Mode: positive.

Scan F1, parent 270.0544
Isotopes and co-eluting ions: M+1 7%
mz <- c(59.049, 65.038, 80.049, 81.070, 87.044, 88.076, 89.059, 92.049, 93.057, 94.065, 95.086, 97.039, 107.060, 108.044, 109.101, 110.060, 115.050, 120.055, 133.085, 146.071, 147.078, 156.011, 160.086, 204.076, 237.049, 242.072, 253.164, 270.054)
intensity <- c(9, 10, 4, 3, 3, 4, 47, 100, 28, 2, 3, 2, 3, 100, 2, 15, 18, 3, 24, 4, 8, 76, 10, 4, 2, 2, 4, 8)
label <- c("C3H7O+", "C5H5+", NA, NA, NA, NA, "C4H9O2+", "C6H6N+", "C6H7N+•", NA, NA, NA, NA, "C6H6NO+", NA, "C6H8NO+", "C4H7N2O2+", NA, NA, "C8H8N3+", NA, "C6H6NO2S+", "C9H10N3+", NA, NA, NA, NA, "C10H12N3O4S+ (precursor)")
Result: [M+H]+ of C10H11N3O4S; a weak lead is 5-Hydroxysulfamethoxazole, Nc1ccc(S(=O)(=O)Nc2cc(CO)on2)cc1 or something close to it. Likely class: Benzene and substituted derivatives. tR 87 s. Collision energy 35.
Possible structures for C10H11N3O4S [M+H]+ (probability): 5-Hydroxysulfamethoxazole, Nc1ccc(S(=O)(=O)Nc2cc(CO)on2)cc1, p=0.33 | something else, p=0.67

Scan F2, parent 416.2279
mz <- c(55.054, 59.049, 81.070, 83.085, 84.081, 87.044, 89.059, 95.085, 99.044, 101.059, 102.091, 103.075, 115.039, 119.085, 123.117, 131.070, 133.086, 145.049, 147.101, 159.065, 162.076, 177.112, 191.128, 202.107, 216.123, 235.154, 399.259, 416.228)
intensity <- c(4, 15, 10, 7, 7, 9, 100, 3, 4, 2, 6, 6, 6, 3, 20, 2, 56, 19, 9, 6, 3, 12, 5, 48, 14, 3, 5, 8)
label <- c(NA, "C3H7O+", "C6H9+", "C6H11+", "C5H10N+", "C4H7O2+", "C4H9O2+", NA, NA, NA, "C5H12NO+", "C5H11O2+", "C5H7O3+", NA, "C9H15+", NA, "C6H13O3+", "C6H9O4+", "C7H15O3+", "C7H11O4+", NA, "C8H17O4+", "C9H19O4+", "C9H16NO4+", "C10H18NO4+", NA, NA, "C20H34NO8+ (precursor)")
Result: C20H34NO8+; most likely C20H33NO8 as [M+H]+. No structure assigned. The spectrum may be mixed. tR 87 s. Collision energy 35.

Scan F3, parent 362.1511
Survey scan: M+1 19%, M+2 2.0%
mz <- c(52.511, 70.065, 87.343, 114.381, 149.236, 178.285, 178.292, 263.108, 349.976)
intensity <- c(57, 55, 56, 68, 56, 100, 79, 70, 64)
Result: Tentative composition C18H21FN3O4+. Much of the strong signal is not assigned to this ion. tR 142 s. Collision energy 35.

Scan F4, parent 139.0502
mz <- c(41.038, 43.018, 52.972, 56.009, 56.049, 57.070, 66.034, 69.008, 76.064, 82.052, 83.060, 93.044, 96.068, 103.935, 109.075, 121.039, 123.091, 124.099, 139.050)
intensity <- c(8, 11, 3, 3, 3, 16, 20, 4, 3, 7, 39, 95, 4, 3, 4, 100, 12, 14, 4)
label <- c("C3H5+ (C3H2N2O2 lost)", "C2H3O+ (C4H4N2O lost)", NA, NA, NA, NA, "C4H4N+ (C2H3NO2 lost)", "C2HN2O+ (C4H6O lost)", NA, NA, "C4H7N2+ (C2O2 lost)", "C5H5N2+ (CH2O2 lost)", NA, NA, NA, "C6H5N2O+ (H2O lost)", NA, NA, "C6H7N2O2+ (precursor)")
Result: [M+H]+ of C6H6N2O2; best candidate, uncertain: Urocanic acid, O=C(O)C=Cc1cnc[nH]1. The spectrum may be mixed. tR 163 s. Collision energy 35.
Possible structures for C6H6N2O2 [M+H]+ (probability): Urocanic acid, O=C(O)C=Cc1cnc[nH]1, p=0.53 | 2-aminonicotinic acid, Nc1ncccc1C(=O)O, p=0.09 | something else, p=0.38

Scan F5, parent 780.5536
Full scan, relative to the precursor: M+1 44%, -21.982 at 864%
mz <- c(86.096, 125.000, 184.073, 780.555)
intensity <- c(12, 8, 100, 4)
label <- c("C5H12N+", NA, NA, "C42H80NNaO8P+ (precursor)")
Result: Tentative composition C42H80NNaO8P+. This ion alone may not settle the call. tR 183 s. Collision energy 35.

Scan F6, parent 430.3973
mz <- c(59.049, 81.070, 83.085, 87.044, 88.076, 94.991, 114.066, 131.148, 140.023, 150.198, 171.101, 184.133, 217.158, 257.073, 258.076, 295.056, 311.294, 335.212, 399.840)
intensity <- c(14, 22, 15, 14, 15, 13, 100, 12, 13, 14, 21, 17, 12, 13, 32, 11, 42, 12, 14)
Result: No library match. Formula: undetermined. Fragments with one fitting formula: 171.101 C9H15O3+, 114.066 C4H8N3O+, 88.076 C4H10NO+, 87.044 C4H7O2+, 83.085 C6H11+, 81.070 C6H9+, 59.049 C3H7O+. tR 252 s. Collision energy 35.

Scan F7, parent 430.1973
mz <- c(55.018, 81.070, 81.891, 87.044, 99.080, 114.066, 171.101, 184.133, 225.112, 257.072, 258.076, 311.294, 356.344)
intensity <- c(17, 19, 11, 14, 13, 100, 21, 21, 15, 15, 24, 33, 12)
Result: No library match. Formula: undetermined. Fragments with one fitting formula: 171.101 C9H15O3+, 114.066 C4H8N3O+, 99.080 C6H11O+, 87.044 C4H7O2+, 81.070 C6H9+, 55.018 C3H3O+. tR 256 s. Collision energy 35.

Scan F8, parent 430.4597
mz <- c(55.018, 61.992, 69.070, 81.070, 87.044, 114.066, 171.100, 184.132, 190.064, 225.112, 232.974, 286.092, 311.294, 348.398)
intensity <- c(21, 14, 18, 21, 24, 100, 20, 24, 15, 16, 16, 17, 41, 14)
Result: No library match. Formula: undetermined. Fragments with one fitting formula: 171.100 C9H15O3+, 114.066 C4H8N3O+, 87.044 C4H7O2+, 81.070 C6H9+, 69.070 C5H9+, 55.018 C3H3O+. tR 258 s. Collision energy 35.

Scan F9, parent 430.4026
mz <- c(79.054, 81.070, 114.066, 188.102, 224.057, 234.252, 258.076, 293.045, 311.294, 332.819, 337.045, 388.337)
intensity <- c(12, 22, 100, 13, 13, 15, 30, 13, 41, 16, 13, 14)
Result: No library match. Formula: undetermined. Fragments with one fitting formula: 114.066 C4H8N3O+, 81.070 C6H9+, 79.054 C6H7+. tR 258 s. Collision energy 35.

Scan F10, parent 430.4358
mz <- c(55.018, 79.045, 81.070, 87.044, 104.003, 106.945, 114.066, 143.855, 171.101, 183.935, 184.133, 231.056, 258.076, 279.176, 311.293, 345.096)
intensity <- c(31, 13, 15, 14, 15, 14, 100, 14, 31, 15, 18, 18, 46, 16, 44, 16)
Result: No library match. Formula: undetermined. Fragments with one fitting formula: 171.101 C9H15O3+, 114.066 C4H8N3O+, 87.044 C4H7O2+, 81.070 C6H9+, 55.018 C3H3O+. tR 263 s. Collision energy 35.

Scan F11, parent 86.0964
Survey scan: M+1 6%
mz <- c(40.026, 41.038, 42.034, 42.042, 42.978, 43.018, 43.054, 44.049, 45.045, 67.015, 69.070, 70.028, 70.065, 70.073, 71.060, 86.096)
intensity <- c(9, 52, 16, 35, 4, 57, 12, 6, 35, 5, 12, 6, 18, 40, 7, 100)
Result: The ion is C5H12N+. May be an in-source fragment. tR 340 s. Collision energy 35.

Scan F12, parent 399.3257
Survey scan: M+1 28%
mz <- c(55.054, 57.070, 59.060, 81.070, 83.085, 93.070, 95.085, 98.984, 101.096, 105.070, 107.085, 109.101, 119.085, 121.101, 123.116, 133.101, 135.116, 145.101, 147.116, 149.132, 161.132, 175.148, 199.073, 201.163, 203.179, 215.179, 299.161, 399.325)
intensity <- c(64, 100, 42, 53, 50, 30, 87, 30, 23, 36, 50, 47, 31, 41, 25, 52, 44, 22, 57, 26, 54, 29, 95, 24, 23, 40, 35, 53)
label <- c("C4H7+", "C4H9+", NA, "C6H9+", "C6H11+", "C7H9+", "C7H11+", NA, "C6H13O+", "C8H9+", "C8H11+", "C8H13+", "C9H11+", "C9H13+", "C9H15+", "C10H13+", "C10H15+", "C11H13+", "C11H15+", "C11H17+", "C12H17+", "C13H19+", NA, "C15H21+", "C15H23+", "C16H23+", NA, "C27H43O2+ (precursor)")
Result: C27H43O2+; most likely C27H46O4 as [M+H-2H2O]+. No structure assigned. tR 345 s. Collision energy 35.
Possible structures (probability): 3beta,7beta-Dihydroxy-5beta-cholestan-26-oic acid, CC(CCCC(C)C1CCC2C3C(O)CC4CC(O)CCC4(C)C3CCC12C)C(=O)O as [M+H-2H2O]+, p=0.10 | 3-hydroxy-5-cholestenoic acid, CC(CCCC(C)C1CCC2C3CC=C4CC(O)CCC4(C)C3CCC12C)C(=O)O as [M+H-H2O]+, p=0.10 | something else, p=0.80

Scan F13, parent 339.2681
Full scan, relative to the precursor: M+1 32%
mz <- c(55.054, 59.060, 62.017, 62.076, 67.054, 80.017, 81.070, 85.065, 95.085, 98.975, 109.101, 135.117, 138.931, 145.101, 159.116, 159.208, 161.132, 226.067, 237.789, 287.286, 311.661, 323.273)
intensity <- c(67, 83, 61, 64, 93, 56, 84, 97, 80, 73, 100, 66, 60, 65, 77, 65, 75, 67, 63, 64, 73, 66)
label <- c("C4H7+", NA, NA, NA, "C5H7+", NA, "C6H9+", "C5H9O+", "C7H11+", NA, "C8H13+", "C10H15+", NA, "C11H13+", "C12H15+", NA, "C12H17+", NA, NA, NA, NA, NA)
Result: Tentative composition C24H35O+. May be an in-source fragment. tR 348 s. Collision energy 35.

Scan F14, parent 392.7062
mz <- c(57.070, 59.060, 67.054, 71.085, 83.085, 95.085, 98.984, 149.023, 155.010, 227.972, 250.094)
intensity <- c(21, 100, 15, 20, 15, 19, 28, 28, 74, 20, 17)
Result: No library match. Formula: undetermined. Fragments with one fitting formula: 95.085 C7H11+, 83.085 C6H11+, 71.085 C5H11+, 67.054 C5H7+, 59.060 C2H7N2+, 57.070 C4H9+. tR 351 s. Collision energy 35.

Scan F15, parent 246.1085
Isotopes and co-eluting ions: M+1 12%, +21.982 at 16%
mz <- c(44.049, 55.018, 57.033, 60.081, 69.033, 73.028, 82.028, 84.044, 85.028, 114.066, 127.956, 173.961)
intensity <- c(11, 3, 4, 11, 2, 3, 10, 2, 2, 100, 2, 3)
label <- c("C2H6N+", NA, "C3H5O+", "C3H10N+", NA, NA, "C4H4NO+", NA, NA, "C4H8N3O+", NA, NA)
Result: C9H16N3O5+; most likely C9H15N3O5 as [M+H]+. No structure assigned. tR 385 s. Collision energy 35.

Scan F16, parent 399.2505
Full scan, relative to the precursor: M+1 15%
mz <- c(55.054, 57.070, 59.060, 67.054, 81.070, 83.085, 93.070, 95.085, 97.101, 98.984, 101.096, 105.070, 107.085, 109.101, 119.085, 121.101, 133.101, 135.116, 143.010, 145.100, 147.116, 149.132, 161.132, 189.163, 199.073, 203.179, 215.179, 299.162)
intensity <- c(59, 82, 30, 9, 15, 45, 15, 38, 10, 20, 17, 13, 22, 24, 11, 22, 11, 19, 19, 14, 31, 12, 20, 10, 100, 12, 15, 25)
label <- c("C4H7+", "C4H9+", NA, "C5H7+", "C6H9+", "C6H11+", "C7H9+", "C7H11+", "C7H13+", "H4O4P+", "C6H13O+", "C8H9+", "C8H11+", "C8H13+", "C9H11+", "C9H13+", "C10H13+", "C10H15+", "C2H8O5P+", "C11H13+", "C11H15+", "C11H17+", "C12H17+", "C14H21+", "C6H16O5P+", "C15H23+", "C16H23+", "C12H28O6P+")
Result: Likely Tri(butoxyethyl)phosphate, CCCCOCCOP(=O)(OCCOCCCC)OCCOCCCC or a close isomer (C18H39O7P, [M+H]+). tR 386 s. Collision energy 35.
Possible structures for C18H39O7P [M+H]+ (probability): Tri(butoxyethyl)phosphate, CCCCOCCOP(=O)(OCCOCCCC)OCCOCCCC, p=0.33 | tris[2-(2-methylpropoxy)ethyl] phosphate, CC(C)COCCOP(=O)(OCCOCC(C)C)OCCOCC(C)C, p=0.03 | tris(2-butan-2-yloxyethyl) phosphate, CCC(C)OCCOP(=O)(OCCOC(C)CC)OCCOC(C)CC, p=0.03 | something else, p=0.61

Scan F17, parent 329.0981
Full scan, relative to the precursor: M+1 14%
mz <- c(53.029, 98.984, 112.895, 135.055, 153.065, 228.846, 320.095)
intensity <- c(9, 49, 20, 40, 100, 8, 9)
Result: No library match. Formula: undetermined. Precursor loses C6H8O6 to 153.065. Fragments with one fitting formula: 153.065 C7H9N2O2+. tR 411 s. Collision energy 35.

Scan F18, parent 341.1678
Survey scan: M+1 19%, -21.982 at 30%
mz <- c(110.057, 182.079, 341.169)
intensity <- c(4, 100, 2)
label <- c("C4H9NNaO+", "C7H13NNaO3+", "C14H26N2NaO6+ (precursor)")
Result: Tentative composition C14H26N2NaO6+. This ion alone may not settle the call. tR 428 s. Collision energy 35.

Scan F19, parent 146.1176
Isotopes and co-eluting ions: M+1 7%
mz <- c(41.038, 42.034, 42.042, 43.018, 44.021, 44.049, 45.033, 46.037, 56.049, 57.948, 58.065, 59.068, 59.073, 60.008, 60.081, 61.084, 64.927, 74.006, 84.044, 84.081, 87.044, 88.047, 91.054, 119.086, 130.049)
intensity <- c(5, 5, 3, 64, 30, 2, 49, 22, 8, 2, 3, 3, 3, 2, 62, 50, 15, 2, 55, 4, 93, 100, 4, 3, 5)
label <- c("C3H5+", "C2H4N+", NA, "C2H3O+", NA, NA, "C2H5O+", NA, "C3H6N+ (C4H10O2 lost)", NA, NA, NA, NA, NA, "C3H10N+ (C4H6O2 lost)", NA, NA, NA, "C4H6NO+ (C3H10O lost)", NA, "C4H7O2+ (C3H9N lost)", NA, NA, NA, NA)
Result: C7H16NO2+; most likely C7H16NO2 as [M]+. No structure assigned. tR 500 s. Collision energy 35.
Possible structures for C7H16NO2 [M]+ (probability): Acetylcholine, CC(=O)OCC[N+](C)(C)C, p=0.32 | Deoxycarnitine, C[N+](C)(C)CCCC(=O)O, p=0.11 | 1-acetyloxyethyl(trimethyl)azanium, CC(=O)OC(C)[N+](C)(C)C, p=0.04 | something else, p=0.53

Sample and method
Organism or sample type: Homo sapiens
MS platform: Thermo Orbitrap Fusion Lumos Tribrid
Study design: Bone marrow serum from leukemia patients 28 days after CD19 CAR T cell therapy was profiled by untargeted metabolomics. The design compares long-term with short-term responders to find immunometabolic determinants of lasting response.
Treatment: CD19 CAR T cell therapy
Material: bone marrow serum
Clinical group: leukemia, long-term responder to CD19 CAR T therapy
Time: day 28 after CAR T infusion
Method: HILIC positive
Data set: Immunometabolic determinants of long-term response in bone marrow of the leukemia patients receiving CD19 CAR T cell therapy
